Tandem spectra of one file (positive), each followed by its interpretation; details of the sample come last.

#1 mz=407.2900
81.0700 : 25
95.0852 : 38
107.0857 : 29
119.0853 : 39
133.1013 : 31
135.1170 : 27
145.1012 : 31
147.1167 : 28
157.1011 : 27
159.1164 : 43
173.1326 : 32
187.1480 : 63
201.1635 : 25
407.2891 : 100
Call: By mass alone: 173.1326 C13H17+, 159.1164 C12H15+, 157.1011 C12H13+, 147.1167 C11H15+, 145.1012 C11H13+, 135.1170 C10H15+, 133.1013 C10H13+, 119.0853 C9H11+, 107.0857 C8H11+, 95.0852 C7H11+, 81.0700 C6H9+. Tentative formulas, best first: C21H44O5P+ (score 0.08, explains 95%). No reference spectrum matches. tR 281 s.

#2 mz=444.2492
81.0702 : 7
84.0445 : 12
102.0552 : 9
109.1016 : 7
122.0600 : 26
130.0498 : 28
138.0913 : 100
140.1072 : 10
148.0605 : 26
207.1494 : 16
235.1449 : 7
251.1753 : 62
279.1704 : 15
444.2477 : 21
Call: Tentative formulas, best first: C24H34N3O5+ (score 0.67, explains 98%). The first would be C24H33N3O5 as [M+H]+. If C24H34N3O5+: peaks explained: 279.1704 C15H23N2O3+, 251.1753 C14H23N2O2+, 235.1449 C13H19N2O2+, 207.1494 C12H19N2O+, 148.0605 C5H10NO4+, 140.1072 C8H14NO+, 138.0913 C8H12NO+, 130.0498 C5H8NO3+, 122.0600 C7H8NO+, 109.1016 C8H13+, 102.0552 C4H8NO2+, 84.0445 C4H6NO+, 81.0702 C6H9+. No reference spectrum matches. tR 283 s.

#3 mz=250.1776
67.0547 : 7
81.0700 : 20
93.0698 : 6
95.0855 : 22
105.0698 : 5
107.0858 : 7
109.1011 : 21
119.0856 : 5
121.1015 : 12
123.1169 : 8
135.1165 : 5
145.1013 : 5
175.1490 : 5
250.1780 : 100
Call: Likely formula C13H25NO2 ([M+Na]+, ion C13H25NNaO2+). This ion alone may not settle the call. tR 283 s.
Peak formulas, by exact mass: 67.0547 C5H7+; 81.0700 C6H9+; 93.0698 C7H9+; 95.0855 C7H11+; 105.0698 C8H9+; 107.0858 C8H11+; 109.1011 C8H13+; 119.0856 C9H11+; 121.1015 C9H13+; 123.1169 C9H15+; 135.1165 C10H15+; 145.1013 C11H13+; 175.1490 C13H19+ loss of H6NNaO2; 250.1780 C13H25NNaO2+ precursor

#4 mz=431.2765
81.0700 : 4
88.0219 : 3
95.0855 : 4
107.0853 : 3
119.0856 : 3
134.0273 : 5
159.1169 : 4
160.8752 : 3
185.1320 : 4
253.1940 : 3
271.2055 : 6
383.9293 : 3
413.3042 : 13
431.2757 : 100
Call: Ion formula C24H40NaO5+; adduct and structure open. This scan alone may not settle the call. tR 285 s.

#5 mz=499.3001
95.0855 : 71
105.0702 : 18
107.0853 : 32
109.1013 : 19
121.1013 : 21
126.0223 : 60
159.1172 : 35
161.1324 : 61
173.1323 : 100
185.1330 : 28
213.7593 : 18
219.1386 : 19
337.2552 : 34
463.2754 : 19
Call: By mass alone: 173.1323 C13H17+, 161.1324 C12H17+, 159.1172 C12H15+, 121.1013 C9H13+, 109.1013 C8H13+, 107.0853 C8H11+, 105.0702 C8H9+, 95.0855 C7H11+. Formula: undetermined. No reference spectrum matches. tR 285 s.

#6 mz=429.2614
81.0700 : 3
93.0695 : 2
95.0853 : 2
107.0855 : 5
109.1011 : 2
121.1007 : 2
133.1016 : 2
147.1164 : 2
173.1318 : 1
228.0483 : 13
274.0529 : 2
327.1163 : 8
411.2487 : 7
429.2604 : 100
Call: Ion formula probably C24H38NaO5+. tR 286 s.

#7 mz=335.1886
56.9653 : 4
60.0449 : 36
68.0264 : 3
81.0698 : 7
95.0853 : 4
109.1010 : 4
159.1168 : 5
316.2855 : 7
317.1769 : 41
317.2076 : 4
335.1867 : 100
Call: Ion formula probably C19H28ClN2O+. This scan alone may not settle the call. tR 287 s.
Peak formulas, by exact mass: 60.0449 C2H6NO+; 81.0698 C6H9+; 95.0853 C7H11+; 109.1010 C8H13+; 159.1168 C12H15+; 317.1769 C19H26ClN2+ loss of H2O; 335.1867 C19H28ClN2O+ precursor

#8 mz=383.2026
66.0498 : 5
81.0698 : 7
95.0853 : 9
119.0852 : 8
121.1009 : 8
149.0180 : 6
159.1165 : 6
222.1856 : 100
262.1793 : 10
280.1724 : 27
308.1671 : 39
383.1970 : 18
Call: By mass alone: 159.1165 C12H15+, 121.1009 C9H13+, 119.0852 C9H11+, 95.0853 C7H11+, 81.0698 C6H9+. Formula: undetermined. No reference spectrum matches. tR 287 s.

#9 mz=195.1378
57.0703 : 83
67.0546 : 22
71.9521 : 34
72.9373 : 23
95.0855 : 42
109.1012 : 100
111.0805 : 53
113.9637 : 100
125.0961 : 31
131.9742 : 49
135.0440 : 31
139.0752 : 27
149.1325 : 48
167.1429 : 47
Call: Likely formula C12H18O2 ([M+H]+, ion C12H19O2+). tR 287 s.
Peak formulas, by exact mass: 57.0703 C4H9+; 67.0546 C5H7+; 95.0855 C7H11+; 109.1012 C8H13+ loss of C4H6O2; 111.0805 C7H11O+ loss of C5H8O; 125.0961 C8H13O+ loss of C4H6O; 139.0752 C8H11O2+ loss of C4H8; 149.1325 C11H17+ loss of CH2O2; 167.1429 C11H19O+ loss of CO

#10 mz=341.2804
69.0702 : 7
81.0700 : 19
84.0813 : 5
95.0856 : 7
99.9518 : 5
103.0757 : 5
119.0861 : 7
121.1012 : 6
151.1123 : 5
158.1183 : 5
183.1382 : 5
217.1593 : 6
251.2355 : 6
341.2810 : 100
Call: Ion formula probably C19H37N2O3+. This scan alone may not settle the call. tR 288 s.
Peak formulas, by exact mass: 69.0702 C5H9+; 81.0700 C6H9+; 84.0813 C5H10N+; 95.0856 C7H11+; 103.0757 C5H11O2+; 119.0861 C9H11+; 121.1012 C9H13+; 151.1123 C10H15O+; 158.1183 C8H16NO2+; 183.1382 C11H19O2+; 341.2810 C19H37N2O3+ precursor

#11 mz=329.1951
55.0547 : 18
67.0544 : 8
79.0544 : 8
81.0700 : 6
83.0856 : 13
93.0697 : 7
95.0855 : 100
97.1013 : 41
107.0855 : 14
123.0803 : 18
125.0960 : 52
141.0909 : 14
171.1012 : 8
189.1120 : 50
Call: Likely formula C17H28O6 ([M+H]+, ion C17H29O6+). tR 288 s.
Peak formulas, by exact mass: 55.0547 C4H7+; 67.0544 C5H7+; 79.0544 C6H7+; 81.0700 C6H9+; 83.0856 C6H11+; 93.0697 C7H9+; 95.0855 C7H11+; 97.1013 C7H13+; 107.0855 C8H11+; 123.0803 C8H11O+; 125.0960 C8H13O+; 141.0909 C8H13O2+; 171.1012 C9H15O3+; 189.1120 C9H17O4+

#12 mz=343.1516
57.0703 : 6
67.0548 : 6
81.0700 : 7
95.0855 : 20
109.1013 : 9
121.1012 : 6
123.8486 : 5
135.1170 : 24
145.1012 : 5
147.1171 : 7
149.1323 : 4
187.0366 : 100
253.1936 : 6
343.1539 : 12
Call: Likely formula C18H24O5 ([M+Na]+, ion C18H24NaO5+). tR 291 s.
Peak formulas, by exact mass: 57.0703 C4H9+; 67.0548 C5H7+; 81.0700 C6H9+; 95.0855 C7H11+; 109.1013 C8H13+; 121.1012 C9H13+; 135.1170 C10H15+; 145.1012 C11H13+; 147.1171 C11H15+; 149.1323 C11H17+; 187.0366 C9H8NaO3+; 343.1539 C18H24NaO5+ precursor

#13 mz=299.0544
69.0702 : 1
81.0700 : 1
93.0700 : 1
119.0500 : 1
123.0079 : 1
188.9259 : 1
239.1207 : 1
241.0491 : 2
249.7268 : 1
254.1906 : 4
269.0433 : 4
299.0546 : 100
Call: Likely formula C16H10O6 ([M+H]+, ion C16H11O6+). tR 292 s.

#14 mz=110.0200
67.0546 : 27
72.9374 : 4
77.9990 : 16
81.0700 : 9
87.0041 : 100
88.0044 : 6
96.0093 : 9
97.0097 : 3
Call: Formula: undetermined. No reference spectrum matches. tR 292 s.

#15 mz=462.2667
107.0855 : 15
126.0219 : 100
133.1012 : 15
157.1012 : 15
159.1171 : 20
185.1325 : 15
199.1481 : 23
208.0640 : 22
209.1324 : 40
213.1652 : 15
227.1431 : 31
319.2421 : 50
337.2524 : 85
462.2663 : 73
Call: Ion formula probably C26H40NO4S+. tR 293 s.
Peak formulas, by exact mass: 107.0855 C8H11+; 126.0219 C2H8NO3S+; 133.1012 C10H13+; 157.1012 C12H13+; 159.1171 C12H15+; 185.1325 C14H17+; 199.1481 C15H19+; 208.0640 C7H14NO4S+; 209.1324 C16H17+; 227.1431 C16H19O+; 319.2421 C24H31+; 337.2524 C24H33O+; 462.2663 C26H40NO4S+ precursor

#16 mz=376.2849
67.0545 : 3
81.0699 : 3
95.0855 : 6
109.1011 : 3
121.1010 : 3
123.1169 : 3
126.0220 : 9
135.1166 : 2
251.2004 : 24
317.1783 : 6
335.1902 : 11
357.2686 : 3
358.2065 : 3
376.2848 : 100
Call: Ion formula probably C23H38NO3+. This scan alone may not settle the call. tR 294 s.
Peak formulas, by exact mass: 67.0545 C5H7+; 81.0699 C6H9+; 95.0855 C7H11+; 109.1011 C8H13+; 121.1010 C9H13+; 123.1169 C9H15+; 135.1166 C10H15+; 251.2004 C16H27O2+; 376.2848 C23H38NO3+ precursor

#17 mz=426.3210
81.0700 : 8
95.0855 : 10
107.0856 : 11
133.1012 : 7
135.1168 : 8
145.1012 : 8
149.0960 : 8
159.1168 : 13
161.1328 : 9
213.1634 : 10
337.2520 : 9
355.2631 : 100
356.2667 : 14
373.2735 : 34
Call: [M+NH4]+ of C24H40O5, probably Muricholic acid, CC(CCC(=O)O)C1CCC2C3C(O)C(O)C4CC(O)CCC4(C)C3CCC12C. Class: Steroids and steroid derivatives. tR 296 s.
Candidates for C24H40O5 [M+NH4]+, with the chance of each: Muricholic acid, CC(CCC(=O)O)C1CCC2C3C(O)C(O)C4CC(O)CCC4(C)C3CCC12C (0.72); CC(CCC(=O)O)C1CCC2C3C(O)CC4CC(O)CCC4(C)C3C(O)CC12C (0.05); something else (0.23)
Peak formulas, by exact mass: 81.0700 C6H9+; 95.0855 C7H11+; 107.0856 C8H11+; 133.1012 C10H13+; 135.1168 C10H15+; 145.1012 C11H13+; 149.0960 C10H13O+; 159.1168 C12H15+; 161.1328 C12H17+; 213.1634 C16H21+; 337.2520 C24H33O+ loss of H11NO4; 355.2631 C24H35O2+ loss of H9NO3; 373.2735 C24H37O3+ loss of 2 H2O + NH3

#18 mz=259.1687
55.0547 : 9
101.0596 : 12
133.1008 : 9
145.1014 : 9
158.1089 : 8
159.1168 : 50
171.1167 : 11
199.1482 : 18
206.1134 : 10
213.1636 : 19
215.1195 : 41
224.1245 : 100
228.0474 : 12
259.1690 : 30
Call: Ion formula C17H23O2+; adduct and structure open. Some main peaks are unassigned, so the spectrum may be mixed. tR 297 s.

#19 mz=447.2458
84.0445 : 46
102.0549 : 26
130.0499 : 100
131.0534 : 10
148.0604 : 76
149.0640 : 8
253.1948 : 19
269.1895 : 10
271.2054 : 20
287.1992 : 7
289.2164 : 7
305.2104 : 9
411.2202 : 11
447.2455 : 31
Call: By mass alone: 148.0604 C5H10NO4+, 130.0499 C5H8NO3+, 102.0549 C4H8NO2+, 84.0445 C4H6NO+. Commonly read as 84.0445 (glutamate or glutamine fragment), though other structures fit. Formula: undetermined. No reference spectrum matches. tR 298 s.

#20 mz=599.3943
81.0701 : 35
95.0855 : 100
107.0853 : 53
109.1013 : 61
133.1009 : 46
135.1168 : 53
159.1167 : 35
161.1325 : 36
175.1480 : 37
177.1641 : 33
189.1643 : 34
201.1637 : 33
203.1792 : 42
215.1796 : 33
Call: Tentatively soyasapogenol B 3-O-beta-glucuronide, CC1(C)CC(O)C2(C)CCC3(C)C(=CCC4C5(C)CCC(OC6OC(C(=O)O)C(O)C(O)C6O)C(C)(CO)C5CCC43C)C2C1 or a related isomer (C36H58O9, [M+H-2H2O]+). tR 299 s.
Candidates for C36H58O9 [M+H-2H2O]+, with the chance of each: soyasapogenol B 3-O-beta-glucuronide, CC1(C)CC(O)C2(C)CCC3(C)C(=CCC4C5(C)CCC(OC6OC(C(=O)O)C(O)C(O)C6O)C(C)(CO)C5CCC43C)C2C1 (0.24); something else (0.76)
Peak formulas, by exact mass: 81.0701 C6H9+; 95.0855 C7H11+; 107.0853 C8H11+; 109.1013 C8H13+; 133.1009 C10H13+; 135.1168 C10H15+; 159.1167 C12H15+; 161.1325 C12H17+; 175.1480 C13H19+; 177.1641 C13H21+; 189.1643 C14H21+; 201.1637 C15H21+; 203.1792 C15H23+; 215.1796 C16H23+

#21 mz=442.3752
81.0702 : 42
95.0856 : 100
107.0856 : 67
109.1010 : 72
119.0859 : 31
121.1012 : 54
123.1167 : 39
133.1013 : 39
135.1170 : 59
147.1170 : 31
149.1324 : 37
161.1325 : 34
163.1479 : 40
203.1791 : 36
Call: Ion formula C30H49O2+; adduct and structure open. Class: Prenol lipids. What was isolated is the M+1 isotope of that ion. tR 300 s.

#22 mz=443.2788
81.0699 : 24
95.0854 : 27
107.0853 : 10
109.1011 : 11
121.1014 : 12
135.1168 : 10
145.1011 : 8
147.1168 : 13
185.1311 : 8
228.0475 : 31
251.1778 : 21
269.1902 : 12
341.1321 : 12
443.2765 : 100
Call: Ion formula C27H39O5+; adduct and structure open. tR 302 s.
Peak formulas, by exact mass: 81.0699 C6H9+; 95.0854 C7H11+; 107.0853 C8H11+; 109.1011 C8H13+; 121.1014 C9H13+; 135.1168 C10H15+; 145.1011 C11H13+; 147.1168 C11H15+; 269.1902 C19H25O+; 443.2765 C27H39O5+ precursor

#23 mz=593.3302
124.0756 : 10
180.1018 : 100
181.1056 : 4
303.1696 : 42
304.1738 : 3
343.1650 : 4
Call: [M+H]+ of C33H44N4O6; best candidate, uncertain: Urobilinogen, CCC1=C(C)C(Cc2[nH]c(Cc3[nH]c(CC4NC(=O)C(C)=C4CC)c(C)c3CCC(=O)O)c(CCC(=O)O)c2C)NC1=O. Class: Tetrapyrroles and derivatives. tR 304 s.
Candidates for C33H44N4O6 [M+H]+, with the chance of each: Urobilinogen, CCC1=C(C)C(Cc2[nH]c(Cc3[nH]c(CC4NC(=O)C(C)=C4CC)c(C)c3CCC(=O)O)c(CCC(=O)O)c2C)NC1=O (0.70); CCC1=C(C)C(Cc2[nH]c(Cc3[nH]c(CC4NC(=O)C(CC)=C4C)c(C)c3CCC(=O)O)c(CCC(=O)O)c2C)NC1=O (0.06); something else (0.24)
Peak formulas, by exact mass: 124.0756 C7H10NO+; 180.1018 C10H14NO2+; 303.1696 C17H23N2O3+; 343.1650 C19H23N2O4+

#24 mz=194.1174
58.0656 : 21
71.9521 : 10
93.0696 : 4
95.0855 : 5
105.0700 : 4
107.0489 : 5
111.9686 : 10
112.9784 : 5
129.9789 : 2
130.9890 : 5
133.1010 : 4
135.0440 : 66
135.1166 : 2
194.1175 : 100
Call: Likely formula C11H16NO2 ([M]+, ion C11H16NO2+). tR 304 s.
Candidates for C11H16NO2 [M]+, with the chance of each: (4-carboxyphenyl)methyl-trimethylazanium, C[N+](C)(C)Cc1ccc(C(=O)O)cc1 (0.48); (3-carboxyphenyl)methyl-trimethylazanium, C[N+](C)(C)Cc1cccc(C(=O)O)c1 (0.03); something else (0.49)
Peak formulas, by exact mass: 58.0656 C3H8N+; 93.0696 C7H9+; 95.0855 C7H11+ loss of C4H5NO2; 105.0700 C8H9+ loss of C3H7NO2; 107.0489 C7H7O+ loss of C4H9NO; 133.1010 C10H13+ loss of CH3NO2; 135.0440 C8H7O2+ loss of C3H9N; 194.1175 C11H16NO2+ precursor

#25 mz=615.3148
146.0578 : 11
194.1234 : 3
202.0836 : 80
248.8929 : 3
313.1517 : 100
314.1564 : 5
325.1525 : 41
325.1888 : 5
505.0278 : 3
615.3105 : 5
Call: [M+Na]+ of C33H44N4O6, probably Urobilinogen, CCC1=C(C)C(Cc2[nH]c(Cc3[nH]c(CC4NC(=O)C(C)=C4CC)c(C)c3CCC(=O)O)c(CCC(=O)O)c2C)NC1=O. Class: Tetrapyrroles and derivatives. tR 306 s.
Candidates for C33H44N4O6 [M+Na]+, with the chance of each: Urobilinogen, CCC1=C(C)C(Cc2[nH]c(Cc3[nH]c(CC4NC(=O)C(C)=C4CC)c(C)c3CCC(=O)O)c(CCC(=O)O)c2C)NC1=O (0.73); CCC1=C(C)C(Cc2[nH]c(Cc3[nH]c(CC4NC(=O)C(CC)=C4C)c(C)c3CCC(=O)O)c(CCC(=O)O)c2C)NC1=O (0.08); something else (0.19)
Peak formulas, by exact mass: 146.0578 C7H9NNaO+; 202.0836 C10H13NNaO2+; 325.1525 C17H22N2NaO3+; 325.1888 C18H26N2NaO2+; 615.3105 C33H44N4NaO6+ precursor

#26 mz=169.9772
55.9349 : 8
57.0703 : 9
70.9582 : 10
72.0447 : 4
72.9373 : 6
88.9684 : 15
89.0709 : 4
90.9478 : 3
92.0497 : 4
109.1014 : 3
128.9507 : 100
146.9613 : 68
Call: Reads as inorganic or metal-containing ion. tR 306 s.

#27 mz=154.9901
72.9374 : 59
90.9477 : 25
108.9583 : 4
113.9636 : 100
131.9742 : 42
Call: Reads as inorganic or metal-containing ion. tR 306 s.

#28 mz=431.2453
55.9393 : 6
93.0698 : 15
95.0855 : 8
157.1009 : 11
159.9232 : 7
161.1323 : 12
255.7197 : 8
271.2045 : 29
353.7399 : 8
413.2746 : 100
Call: By mass alone: 161.1323 C12H17+, 157.1009 C12H13+, 95.0855 C7H11+, 93.0698 C7H9+. Formula: undetermined. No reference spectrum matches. tR 308 s.

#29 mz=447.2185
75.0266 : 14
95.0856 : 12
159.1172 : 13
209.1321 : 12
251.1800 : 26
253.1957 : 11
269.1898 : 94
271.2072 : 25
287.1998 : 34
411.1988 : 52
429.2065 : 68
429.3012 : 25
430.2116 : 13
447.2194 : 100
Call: Neutral losses: 2 H2O to 411.1988. By mass alone: 159.1172 C12H15+, 95.0856 C7H11+. Formula: undetermined. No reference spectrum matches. tR 308 s.

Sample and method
Organism: Mus musculus
Instrument: Q Exactive
Study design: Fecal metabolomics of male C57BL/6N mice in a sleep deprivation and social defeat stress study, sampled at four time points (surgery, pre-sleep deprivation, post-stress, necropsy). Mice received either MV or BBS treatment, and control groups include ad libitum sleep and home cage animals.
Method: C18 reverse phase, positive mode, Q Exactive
Time: necropsy
Latitude and longitude as deposited: 42.06 N, 87.67 W
Extract: methanol-water (1:1)
Strain: C57BL/6N
Treatment: MV
Sleep: ad libitum
Material: stool
Dataset: ONR Primary - Stool
Tags: sleep, GNPS, ONR, Stool, Metabolomics
Accession: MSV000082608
